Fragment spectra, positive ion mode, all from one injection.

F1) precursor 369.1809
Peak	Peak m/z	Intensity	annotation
1	122.0967	175	C8H12N+
2	150.1278	31	C10H16N+
3	174.0549	43	C10H8NO2+
4	176.0715	31	C10H10NO2+
5	208.1331	49	C12H18NO2+
6	226.0864	20	C14H12NO2+
7	256.0968	19	C15H14NO3+
8	309.1591	113	C19H21N2O2+ (C2H4O2 lost)
9	337.1549	211	C20H21N2O3+ (CH4O lost)
10	369.1807	1000	C21H25N2O4+ (precursor)
Interpretation: C21H25N2O4+; most likely C21H24N2O4 as [M+H]+. No structure assigned. Confidence 0.89. Retention time: 1.1 min.

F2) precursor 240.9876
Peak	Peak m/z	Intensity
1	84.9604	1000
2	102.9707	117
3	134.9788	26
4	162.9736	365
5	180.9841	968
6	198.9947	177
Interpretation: Reads as inorganic or metal-containing ion. A better scan would help confirm this. Confidence 0.78. Retention time: 1.2 min.

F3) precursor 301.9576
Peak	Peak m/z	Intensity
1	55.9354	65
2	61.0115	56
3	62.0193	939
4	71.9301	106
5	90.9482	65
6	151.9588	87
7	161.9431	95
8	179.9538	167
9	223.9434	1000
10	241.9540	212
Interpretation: Reads as inorganic or metal-containing ion. Confidence 0.80. Retention time: 1.2 min.

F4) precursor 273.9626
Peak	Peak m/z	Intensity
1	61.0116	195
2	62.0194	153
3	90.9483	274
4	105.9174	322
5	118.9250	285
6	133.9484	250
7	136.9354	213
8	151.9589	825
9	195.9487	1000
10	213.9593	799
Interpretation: Reads as inorganic or metal-containing ion. Confidence 0.80. Retention time: 1.2 min.

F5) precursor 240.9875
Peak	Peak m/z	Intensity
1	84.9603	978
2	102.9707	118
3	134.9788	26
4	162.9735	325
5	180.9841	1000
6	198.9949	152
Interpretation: Reads as inorganic or metal-containing ion. A better scan would help confirm this. Confidence 0.78. Retention time: 1.2 min.

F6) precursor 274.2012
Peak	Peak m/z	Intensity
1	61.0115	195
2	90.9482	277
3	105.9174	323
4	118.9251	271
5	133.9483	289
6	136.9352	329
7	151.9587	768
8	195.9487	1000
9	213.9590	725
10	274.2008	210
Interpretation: Reads as inorganic or metal-containing ion. Confidence 0.80. Retention time: 1.2 min.

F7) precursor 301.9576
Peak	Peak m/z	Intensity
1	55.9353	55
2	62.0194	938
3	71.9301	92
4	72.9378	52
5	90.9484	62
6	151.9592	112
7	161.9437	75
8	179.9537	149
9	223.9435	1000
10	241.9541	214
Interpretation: Reads as inorganic or metal-containing ion. Confidence 0.80. Retention time: 1.2 min.

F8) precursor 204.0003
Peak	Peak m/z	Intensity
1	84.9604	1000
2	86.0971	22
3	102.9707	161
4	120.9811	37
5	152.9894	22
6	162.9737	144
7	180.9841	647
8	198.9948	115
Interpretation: Reads as inorganic or metal-containing ion. Confidence 0.80. Retention time: 1.2 min.

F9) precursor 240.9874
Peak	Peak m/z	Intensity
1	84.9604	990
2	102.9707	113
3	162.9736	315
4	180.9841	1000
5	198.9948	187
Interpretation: Reads as inorganic or metal-containing ion. Confidence 0.80. Retention time: 1.2 min.

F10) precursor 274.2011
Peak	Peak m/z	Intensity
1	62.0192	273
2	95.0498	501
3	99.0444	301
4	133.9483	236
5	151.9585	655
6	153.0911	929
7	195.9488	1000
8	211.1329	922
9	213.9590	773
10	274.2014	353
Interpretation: Reads as inorganic or metal-containing ion. A better scan would help confirm this. Confidence 0.78. Retention time: 1.2 min.

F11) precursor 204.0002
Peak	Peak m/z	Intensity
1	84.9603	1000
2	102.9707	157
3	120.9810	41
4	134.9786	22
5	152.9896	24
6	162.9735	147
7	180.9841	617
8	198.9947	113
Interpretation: Reads as inorganic or metal-containing ion. Confidence 0.80. Retention time: 1.3 min.

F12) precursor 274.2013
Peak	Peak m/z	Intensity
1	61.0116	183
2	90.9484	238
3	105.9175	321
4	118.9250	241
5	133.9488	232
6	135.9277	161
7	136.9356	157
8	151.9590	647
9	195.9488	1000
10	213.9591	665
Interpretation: Reads as inorganic or metal-containing ion. Confidence 0.80. Retention time: 1.3 min.

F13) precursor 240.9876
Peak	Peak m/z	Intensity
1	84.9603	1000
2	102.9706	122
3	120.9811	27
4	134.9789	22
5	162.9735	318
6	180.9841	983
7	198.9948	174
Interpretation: Reads as inorganic or metal-containing ion. A better scan would help confirm this. Confidence 0.78. Retention time: 1.3 min.

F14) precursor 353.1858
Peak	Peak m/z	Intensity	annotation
1	119.0856	59	C9H11+
2	148.1119	80	C10H14N+
3	150.1278	102	C10H16N+
4	158.0597	79	C10H8NO+
5	160.0756	94	C10H10NO+
6	176.1066	70	C11H14NO+
7	208.1331	180	C12H18NO2+
8	293.1643	424	C19H21N2O+ (C2H4O2 lost)
9	321.1595	367	C20H21N2O2+ (CH4O lost)
10	353.1866	1000	C21H25N2O3+ (precursor)
Interpretation: C21H25N2O3+; most likely C21H24N2O3 as [M+H]+. No structure assigned. Confidence 0.89. Retention time: 1.3 min.
Ranked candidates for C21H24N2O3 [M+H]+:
CCC1=CC2CN3CCC4(O)C(=Nc5ccccc54)C(C(=O)OC)(C2)C13 (0.07)
CC=C1CC2CN3CCC4(Nc5ccccc5C4=O)C(C(=O)OC)(C2)C13 (in silico) (0.03)
CCC1=CC2CN3CCC4(C(=O)Nc5ccccc54)C(C(=O)OC)(C2)C13 (in silico) (0.03)
none of these (0.87)

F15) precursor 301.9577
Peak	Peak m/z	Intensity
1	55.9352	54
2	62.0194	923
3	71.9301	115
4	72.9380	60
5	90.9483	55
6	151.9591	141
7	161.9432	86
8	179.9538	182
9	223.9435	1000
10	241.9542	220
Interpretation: Reads as inorganic or metal-containing ion. Confidence 0.80. Retention time: 1.3 min.

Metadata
Species: Tabernaemontana bovina
Mass spectrometer: Q Exactive
Study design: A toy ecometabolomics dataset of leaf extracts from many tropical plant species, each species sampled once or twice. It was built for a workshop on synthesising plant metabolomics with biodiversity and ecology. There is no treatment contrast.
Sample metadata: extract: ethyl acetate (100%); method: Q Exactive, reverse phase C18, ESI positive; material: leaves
Data set: sdiv ecometabolomics toydataset
